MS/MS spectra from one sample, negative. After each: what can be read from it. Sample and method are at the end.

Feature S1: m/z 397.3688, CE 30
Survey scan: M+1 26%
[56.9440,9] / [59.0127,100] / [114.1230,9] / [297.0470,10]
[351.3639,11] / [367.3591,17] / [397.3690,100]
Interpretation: Ion formula C25H49O3-; adduct and structure open. Observed at 915 s.

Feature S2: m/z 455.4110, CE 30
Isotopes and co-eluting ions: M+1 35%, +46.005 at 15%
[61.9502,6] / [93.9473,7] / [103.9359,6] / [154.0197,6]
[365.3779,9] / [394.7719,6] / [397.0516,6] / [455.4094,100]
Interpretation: Ion formula probably C28H55O4-. Observed at 922 s.

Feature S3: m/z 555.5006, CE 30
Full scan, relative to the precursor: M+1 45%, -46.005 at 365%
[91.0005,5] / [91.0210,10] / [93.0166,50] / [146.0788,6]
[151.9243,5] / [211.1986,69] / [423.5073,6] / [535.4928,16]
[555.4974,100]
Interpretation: Ion formula probably C34H67O5-. This ion alone may not settle the call. Much of the strong signal is not assigned to this ion. Observed at 922 s.

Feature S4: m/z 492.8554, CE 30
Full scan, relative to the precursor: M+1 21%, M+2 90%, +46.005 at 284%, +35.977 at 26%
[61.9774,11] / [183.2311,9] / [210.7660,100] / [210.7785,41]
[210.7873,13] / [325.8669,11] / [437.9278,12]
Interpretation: Likely inorganic or metal-containing ion. Confidence 0.65. Observed at 920 s.

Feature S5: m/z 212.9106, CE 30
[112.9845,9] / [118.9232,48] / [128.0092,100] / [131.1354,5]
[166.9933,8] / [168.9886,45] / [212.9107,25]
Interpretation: Likely inorganic or metal-containing ion. Confidence 0.80. The spectrum may be mixed. Observed at 918 s.

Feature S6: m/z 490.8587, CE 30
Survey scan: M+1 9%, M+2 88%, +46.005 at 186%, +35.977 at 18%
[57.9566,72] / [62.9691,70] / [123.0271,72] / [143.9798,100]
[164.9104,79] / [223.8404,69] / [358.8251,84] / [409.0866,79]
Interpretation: Likely inorganic or metal-containing ion. Confidence 0.65. Observed at 920 s.

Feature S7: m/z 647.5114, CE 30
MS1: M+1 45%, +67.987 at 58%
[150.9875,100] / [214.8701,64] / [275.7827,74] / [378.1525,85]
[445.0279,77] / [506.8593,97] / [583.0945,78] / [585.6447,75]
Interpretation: Likely inorganic or metal-containing ion. Confidence 0.65. Observed at 924 s.

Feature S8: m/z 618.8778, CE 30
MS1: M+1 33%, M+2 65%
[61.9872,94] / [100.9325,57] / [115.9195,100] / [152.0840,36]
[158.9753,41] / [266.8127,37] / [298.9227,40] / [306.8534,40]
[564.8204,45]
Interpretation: Likely inorganic or metal-containing ion. Confidence 0.65. Observed at 915 s.

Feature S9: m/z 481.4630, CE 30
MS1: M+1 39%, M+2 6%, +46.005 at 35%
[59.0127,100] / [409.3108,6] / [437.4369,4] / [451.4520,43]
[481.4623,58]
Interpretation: Ion formula C31H61O3-; adduct and structure open. Observed at 920 s.

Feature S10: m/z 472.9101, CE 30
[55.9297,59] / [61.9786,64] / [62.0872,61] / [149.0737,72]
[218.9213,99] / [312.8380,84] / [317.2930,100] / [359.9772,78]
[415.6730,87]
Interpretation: Likely inorganic or metal-containing ion. Confidence 0.65. The spectrum may be mixed. Observed at 922 s.

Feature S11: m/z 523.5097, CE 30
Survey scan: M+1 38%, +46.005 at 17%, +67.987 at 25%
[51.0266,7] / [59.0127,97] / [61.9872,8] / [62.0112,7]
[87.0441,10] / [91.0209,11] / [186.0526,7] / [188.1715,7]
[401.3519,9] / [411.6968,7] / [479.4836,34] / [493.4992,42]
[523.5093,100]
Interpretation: Ion formula C34H67O3-; adduct and structure open. Observed at 924 s.

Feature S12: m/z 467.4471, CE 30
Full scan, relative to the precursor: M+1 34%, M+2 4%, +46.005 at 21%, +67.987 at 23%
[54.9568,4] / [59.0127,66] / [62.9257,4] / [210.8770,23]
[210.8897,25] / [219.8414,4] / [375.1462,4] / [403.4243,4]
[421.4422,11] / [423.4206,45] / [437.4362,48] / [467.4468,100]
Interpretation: Ion formula C30H59O3-; adduct and structure open. Observed at 918 s.

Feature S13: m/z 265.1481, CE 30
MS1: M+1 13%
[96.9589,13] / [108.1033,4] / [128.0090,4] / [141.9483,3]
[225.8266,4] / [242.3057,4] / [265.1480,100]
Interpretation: Ion formula probably C12H25O4S-. A better scan would help confirm this. Observed at 917 s.

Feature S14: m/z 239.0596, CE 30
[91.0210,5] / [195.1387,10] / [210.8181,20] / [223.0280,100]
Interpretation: Tentative formulas, best first: C8H15O6S- (47% of fragment height); C11H12ClN2O2- (47% of fragment height). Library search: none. Observed at 925 s.

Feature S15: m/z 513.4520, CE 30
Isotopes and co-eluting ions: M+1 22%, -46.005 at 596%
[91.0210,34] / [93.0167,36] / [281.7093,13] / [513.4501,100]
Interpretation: Ion formula probably C31H61O5-. This ion alone may not settle the call. Observed at 920 s.

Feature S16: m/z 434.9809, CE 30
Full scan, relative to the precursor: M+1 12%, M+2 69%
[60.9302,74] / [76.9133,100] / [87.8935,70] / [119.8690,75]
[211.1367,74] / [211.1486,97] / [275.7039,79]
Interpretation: Likely inorganic or metal-containing ion. Confidence 0.65. Observed at 924 s.

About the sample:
Instrument: Thermo Q Exactive HF-X Orbitrap
Preparation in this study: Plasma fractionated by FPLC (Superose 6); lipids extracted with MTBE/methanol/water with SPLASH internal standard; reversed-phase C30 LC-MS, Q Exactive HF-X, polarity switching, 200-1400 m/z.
Method: reversed phase C30, polarity switching
Run type: pooled QC
This injection: material: Blood (plasma); sample source: Plasma VLDL Fraction; sec fraction: QC Pool
Dataset: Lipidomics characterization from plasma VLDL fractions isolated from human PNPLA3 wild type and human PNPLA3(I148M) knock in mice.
